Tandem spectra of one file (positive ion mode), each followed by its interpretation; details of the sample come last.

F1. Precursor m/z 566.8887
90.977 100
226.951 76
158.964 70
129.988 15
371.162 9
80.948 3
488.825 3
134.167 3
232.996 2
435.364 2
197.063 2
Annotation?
Reads as inorganic or metal-containing ion. Observed at 13.9 min.

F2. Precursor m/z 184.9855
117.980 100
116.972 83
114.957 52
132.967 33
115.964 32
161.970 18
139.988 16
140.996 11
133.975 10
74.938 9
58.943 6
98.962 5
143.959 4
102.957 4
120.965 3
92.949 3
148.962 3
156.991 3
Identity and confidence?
Reads as inorganic or metal-containing ion. Observed at 14.0 min.

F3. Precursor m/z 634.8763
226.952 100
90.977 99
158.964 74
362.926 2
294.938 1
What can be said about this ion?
Reads as inorganic or metal-containing ion. Observed at 13.9 min.

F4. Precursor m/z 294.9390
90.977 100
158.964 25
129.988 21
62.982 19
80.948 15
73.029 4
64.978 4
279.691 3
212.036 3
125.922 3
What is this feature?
Reads as inorganic or metal-containing ion. Observed at 13.9 min.

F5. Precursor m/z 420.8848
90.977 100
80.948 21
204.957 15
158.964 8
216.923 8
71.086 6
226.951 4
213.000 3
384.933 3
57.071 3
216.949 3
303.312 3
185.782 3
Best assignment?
Reads as inorganic or metal-containing ion. Observed at 14.0 min.

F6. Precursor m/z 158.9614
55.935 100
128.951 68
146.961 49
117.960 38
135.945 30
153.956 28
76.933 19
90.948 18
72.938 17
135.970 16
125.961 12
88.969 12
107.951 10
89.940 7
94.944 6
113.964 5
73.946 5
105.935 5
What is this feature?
Reads as inorganic or metal-containing ion. Observed at 14.0 min.

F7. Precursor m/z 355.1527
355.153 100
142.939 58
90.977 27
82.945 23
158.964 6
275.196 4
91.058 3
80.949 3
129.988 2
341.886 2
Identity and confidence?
Reads as siloxane background ion. A better scan would help confirm this. Observed at 13.9 min.

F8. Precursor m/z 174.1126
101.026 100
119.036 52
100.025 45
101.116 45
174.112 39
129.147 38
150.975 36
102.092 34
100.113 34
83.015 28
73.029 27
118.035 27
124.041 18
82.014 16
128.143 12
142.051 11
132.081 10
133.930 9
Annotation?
Tentative composition C8H16NO3+. Much of the strong signal is not assigned to this ion. Observed at 13.9 min.

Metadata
Source given for the study: environmental samples
Acquired on: Q Exactive HF
Preparation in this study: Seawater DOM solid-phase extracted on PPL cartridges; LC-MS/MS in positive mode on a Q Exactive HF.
This injection: method: LC-MS/MS positive mode, Q Exactive HF; material: seawater dissolved organic matter; extract: PPL solid-phase extraction; setting: incubation experiment E1
Data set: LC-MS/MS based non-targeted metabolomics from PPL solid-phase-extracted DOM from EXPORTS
